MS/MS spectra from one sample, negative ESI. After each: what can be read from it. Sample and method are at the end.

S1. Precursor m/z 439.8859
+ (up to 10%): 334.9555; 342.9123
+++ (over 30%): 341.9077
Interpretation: Likely inorganic or metal-containing ion. Estimated probability 0.65. Energy setting: 35.

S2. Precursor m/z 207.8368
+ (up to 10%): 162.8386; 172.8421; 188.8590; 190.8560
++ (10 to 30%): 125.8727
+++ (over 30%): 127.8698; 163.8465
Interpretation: Likely inorganic or metal-containing ion. Estimated probability 0.80. Energy setting: 35.

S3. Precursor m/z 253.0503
+ (up to 10%): 236.0234; 236.0425
+++ (over 30%): 124.0069 [C2H6NO3S- (loss of C5H7NO3)]; 235.0391 [C7H11N2O5S- (loss of H2O)]
Interpretation: [M-H]- of C7H14N2O6S; best candidate, uncertain: Glutaurine, NC(CCC(=O)NCCS(=O)(=O)O)C(=O)O. Estimated probability 0.50. Energy setting: 35.
Candidates for C7H14N2O6S [M-H]-, with the chance of each: Glutaurine, NC(CCC(=O)NCCS(=O)(=O)O)C(=O)O: 0.50 | 4-amino-5-oxo-5-(2-sulfoethylamino)pentanoic acid, NC(CCC(=O)O)C(=O)NCCS(=O)(=O)O: 0.12 | 5-amino-5-oxo-2-(2-sulfoethylamino)pentanoic acid, NC(=O)CCC(NCCS(=O)(=O)O)C(=O)O: 0.07 | not listed: 0.31
